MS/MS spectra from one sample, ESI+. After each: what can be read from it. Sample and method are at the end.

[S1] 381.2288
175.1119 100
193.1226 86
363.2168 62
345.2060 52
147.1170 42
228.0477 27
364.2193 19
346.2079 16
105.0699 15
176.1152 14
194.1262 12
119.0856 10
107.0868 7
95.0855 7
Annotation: Likely formula C21H32O6 ([M+H]+, ion C21H33O6+). (p = 0.75). Retention 3.1 min.
Peak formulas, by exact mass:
  95.0855 C7H11+
  105.0699 C8H9+
  119.0856 C9H11+
  147.1170 C11H15+
  175.1119 C12H15O+
  193.1226 C12H17O2+ (C9H16O4 lost)
  345.2060 C21H29O4+ (2 H2O lost)
  363.2168 C21H31O5+ (H2O lost)

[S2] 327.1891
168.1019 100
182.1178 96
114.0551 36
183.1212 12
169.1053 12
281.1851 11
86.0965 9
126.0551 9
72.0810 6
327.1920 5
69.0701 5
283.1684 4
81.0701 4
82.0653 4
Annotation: Likely formula C16H26N2O5 ([M+H]+, ion C16H27N2O5+). (p = 0.72). Retention 3.2 min.
Peak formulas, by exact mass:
  69.0701 C5H9+
  72.0810 C4H10N+
  81.0701 C6H9+
  86.0965 C5H12N+
  114.0551 C5H8NO2+
  126.0551 C6H8NO2+
  168.1019 C9H14NO2+ (C7H13NO3 lost)
  182.1178 C10H16NO2+ (C6H11NO3 lost)
  281.1851 C15H25N2O3+ (CH2O2 lost)
  327.1920 C16H27N2O5+ precursor

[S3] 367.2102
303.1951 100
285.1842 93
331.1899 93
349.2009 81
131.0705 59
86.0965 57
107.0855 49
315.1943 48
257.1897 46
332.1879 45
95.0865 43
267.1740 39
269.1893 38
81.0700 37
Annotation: Mass differences fit H2O to 349.2009, 2 H2O to 331.1899, CH2O2 + H2O to 303.1951. Small ions: 107.0855 C8H11+, 95.0865 C7H11+, 86.0965 C5H12N+, 81.0700 C6H9+. Often a marker: 86.0965 (leucine or isoleucine immonium); isomers are possible. Retention 3.2 min.

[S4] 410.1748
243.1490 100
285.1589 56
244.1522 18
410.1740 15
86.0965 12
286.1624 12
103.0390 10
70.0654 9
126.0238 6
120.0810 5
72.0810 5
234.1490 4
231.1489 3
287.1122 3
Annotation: Best ion formula, uncertain: C19H28N3O5S+. (p = 0.58). Retention 3.2 min.
Peak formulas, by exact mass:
  70.0654 C4H8N+
  72.0810 C4H10N+
  86.0965 C5H12N+
  103.0390 C4H7O3+
  120.0810 C8H10N+
  243.1490 C15H19N2O+ (C4H9NO4S lost)
  285.1589 C17H21N2O2+ (C2H7NO3S lost)
  410.1740 C19H28N3O5S+ precursor

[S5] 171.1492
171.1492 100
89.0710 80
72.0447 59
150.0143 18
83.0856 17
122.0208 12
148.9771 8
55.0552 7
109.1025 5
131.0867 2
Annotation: Tentatively 3-Cyclohexyl-1,1-dimethylurea, CN(C)C(=O)NC1CCCCC1 (C9H18N2O, [M+H]+). (p = 0.62). Retention 3.2 min.
Possible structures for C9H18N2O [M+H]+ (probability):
  62% 3-Cyclohexyl-1,1-dimethylurea, CN(C)C(=O)NC1CCCCC1
  38% not listed
Peak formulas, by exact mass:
  55.0552 C4H7+ (C5H12N2O lost)
  72.0447 C3H6NO+ (C6H13N lost)
  83.0856 C6H11+ (C3H8N2O lost)
  89.0710 C3H9N2O+ (C6H10 lost)
  171.1492 C9H19N2O+ precursor

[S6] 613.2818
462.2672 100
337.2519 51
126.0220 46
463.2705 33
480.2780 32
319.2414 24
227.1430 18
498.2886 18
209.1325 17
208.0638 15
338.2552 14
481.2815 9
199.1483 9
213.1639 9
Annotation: [M+NH4]+ of C26H45NO10S2; a weak lead is 3-Sulfocholyltaurine, CC(CCC(=O)NCCS(=O)(=O)O)C1CCC2C3C(O)CC4CC(OS(=O)(=O)O)CCC4(C)C3CC(O)C12C or something close to it. Likely class: Steroids and steroid derivatives. (p = 0.52). Retention 3.2 min.
Possible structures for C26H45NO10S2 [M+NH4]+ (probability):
  28% 3-Sulfocholyltaurine, CC(CCC(=O)NCCS(=O)(=O)O)C1CCC2C3C(O)CC4CC(OS(=O)(=O)O)CCC4(C)C3CC(O)C12C
  14% CC(CCC(=O)NCCS(=O)(=O)O)C1CCC2C3C(OS(=O)(=O)O)CC4CC(O)CCC4(C)C3CC(O)C12C
  3% CC(CCC(=O)NCCS(=O)(=O)O)C1CCC2C3C(O)CC4CC(O)CCC4(C)C3CC(OS(=O)(=O)O)C12C (in silico)
  55% not listed
Peak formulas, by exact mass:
  126.0220 C2H8NO3S+
  199.1483 C15H19+
  208.0638 C7H14NO4S+
  213.1639 C16H21+
  227.1430 C16H19O+
  462.2672 C22H40NO9+ (C4H9NOS2 lost)
  480.2780 C22H42NO10+ (C4H7NS2 lost)
  498.2886 C23H48NO6S2+ (C3HNO4 lost)

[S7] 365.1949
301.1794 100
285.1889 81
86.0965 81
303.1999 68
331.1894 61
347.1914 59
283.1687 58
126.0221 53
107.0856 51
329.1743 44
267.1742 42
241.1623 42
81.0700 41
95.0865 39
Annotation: Mass differences fit 2 H2O to 329.1743, CH2O2 + H2O to 301.1794. Small ions: 107.0856 C8H11+, 95.0865 C7H11+, 86.0965 C5H12N+, 81.0700 C6H9+. Often a marker: 86.0965 (leucine or isoleucine immonium); isomers are possible. Retention 3.2 min.

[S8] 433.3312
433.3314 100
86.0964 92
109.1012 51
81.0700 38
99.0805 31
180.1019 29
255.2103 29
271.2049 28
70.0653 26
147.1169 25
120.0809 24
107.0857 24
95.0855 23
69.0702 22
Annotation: Small ions: 147.1169 C11H15+, 120.0809 C8H10N+, 109.1012 C8H13+, 107.0857 C8H11+, 95.0855 C7H11+, 86.0964 C5H12N+, 81.0700 C6H9+, 70.0653 C4H8N+, 69.0702 C5H9+. Often a marker: 120.0809 (phenylalanine immonium), 86.0964 (leucine or isoleucine immonium), 70.0653 (proline immonium); isomers are possible. Retention 3.2 min.

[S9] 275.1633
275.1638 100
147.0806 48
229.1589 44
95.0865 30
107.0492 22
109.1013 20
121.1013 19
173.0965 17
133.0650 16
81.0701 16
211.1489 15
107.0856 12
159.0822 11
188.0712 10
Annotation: Tentatively Podocarpic acid, CC1(C(=O)O)CCCC2(C)c3cc(O)ccc3CCC12 (C17H22O3, [M+H]+). (p = 0.55). Retention 3.2 min.
Possible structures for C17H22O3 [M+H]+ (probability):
  55% Podocarpic acid, CC1(C(=O)O)CCCC2(C)c3cc(O)ccc3CCC12
  16% 13-Hydroxy-8,11,13-podocarpatrien-18-oic acid, CC1(C(=O)O)CCCC2(C)c3ccc(O)cc3CCC12
  29% not listed
Peak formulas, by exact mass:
  81.0701 C6H9+ (C11H14O3 lost)
  95.0865 C7H11+ (C10H12O3 lost)
  107.0492 C7H7O+ (C10H16O2 lost)
  107.0856 C8H11+ (C9H12O3 lost)
  109.1013 C8H13+ (C9H10O3 lost)
  121.1013 C9H13+ (C8H10O3 lost)
  133.0650 C9H9O+ (C8H14O2 lost)
  147.0806 C10H11O+ (C7H12O2 lost)
  173.0965 C12H13O+ (C5H10O2 lost)
  211.1489 C16H19+ (CH2O2 + H2O lost)
  229.1589 C16H21O+ (CH2O2 lost)
  275.1638 C17H23O3+ precursor

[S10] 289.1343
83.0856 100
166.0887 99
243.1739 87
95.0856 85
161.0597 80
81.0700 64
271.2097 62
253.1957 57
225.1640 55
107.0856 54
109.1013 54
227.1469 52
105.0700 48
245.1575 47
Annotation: Small ions: 109.1013 C8H13+, 107.0856 C8H11+, 105.0700 C8H9+, 95.0856 C7H11+, 83.0856 C6H11+, 81.0700 C6H9+. Retention 3.2 min.

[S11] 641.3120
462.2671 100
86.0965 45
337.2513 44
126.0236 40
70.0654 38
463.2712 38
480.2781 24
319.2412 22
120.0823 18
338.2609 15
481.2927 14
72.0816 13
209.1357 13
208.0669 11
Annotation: Small ions: 86.0965 C5H12N+, 72.0816 C4H10N+, 70.0654 C4H8N+. Often a marker: 86.0965 (leucine or isoleucine immonium), 70.0654 (proline immonium); isomers are possible. Retention 3.2 min.

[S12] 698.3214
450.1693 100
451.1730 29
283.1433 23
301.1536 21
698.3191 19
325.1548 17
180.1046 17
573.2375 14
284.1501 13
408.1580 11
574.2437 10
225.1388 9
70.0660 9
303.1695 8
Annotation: Likely formula C35H47N5O8S ([M+H]+, ion C35H48N5O8S+). Likely class: Tetrapyrroles and derivatives. (p = 0.84). Retention 3.2 min.
Peak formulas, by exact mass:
  70.0660 C4H8N+
  180.1046 C7H18NO2S+
  303.1695 C17H23N2O3+
  450.1693 C21H28N3O6S+
  573.2375 C28H37N4O7S+ (C7H11NO lost)
  698.3191 C35H48N5O8S+ precursor

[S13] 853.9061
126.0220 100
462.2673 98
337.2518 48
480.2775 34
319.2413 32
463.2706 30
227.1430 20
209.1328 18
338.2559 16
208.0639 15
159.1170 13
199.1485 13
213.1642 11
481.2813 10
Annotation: Small ions: 159.1170 C12H15+. Retention 3.2 min.

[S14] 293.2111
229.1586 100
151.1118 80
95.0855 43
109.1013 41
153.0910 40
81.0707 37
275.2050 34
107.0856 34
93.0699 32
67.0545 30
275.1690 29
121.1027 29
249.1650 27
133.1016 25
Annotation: Small ions: 133.1016 C10H13+, 109.1013 C8H13+, 107.0856 C8H11+, 95.0855 C7H11+, 93.0699 C7H9+, 81.0707 C6H9+, 67.0545 C5H7+. Retention 3.2 min.

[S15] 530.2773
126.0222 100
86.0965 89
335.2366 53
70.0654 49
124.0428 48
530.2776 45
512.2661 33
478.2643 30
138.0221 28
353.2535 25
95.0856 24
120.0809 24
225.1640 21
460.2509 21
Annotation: Best ion formula, uncertain: C26H44NO8S+. This scan alone may not settle the call. (p = 0.78). Retention 3.2 min.
Peak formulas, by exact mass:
  70.0654 C4H8N+
  86.0965 C5H12N+
  95.0856 C7H11+
  120.0809 C8H10N+
  124.0428 C3H10NO2S+
  126.0222 C2H8NO3S+
  138.0221 C3H8NO3S+
  225.1640 C17H21+
  335.2366 C24H31O+ (C2H13NO7S lost)
  353.2535 C17H37O7+ (C9H7NOS lost)
  512.2661 C26H42NO7S+ (H2O lost)
  530.2776 C26H44NO8S+ precursor

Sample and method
Species: Mus musculus
Instrument: Q-Exactive
Preparation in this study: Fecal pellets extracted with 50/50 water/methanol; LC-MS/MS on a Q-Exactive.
Medium: high-fat diet
Setting: On counter
Extract: 50/50 water/methanol
Time: collection 6
Cage: 7
Dose: 6 weeks
Treatment: room air control
Genotype: LDLR knockout
Material: feces
Latitude and longitude as deposited: 32.84 N, 117.26 W
Title: Mouse Fecal Metabolites
Keywords: Mouse, Fecal, Feces
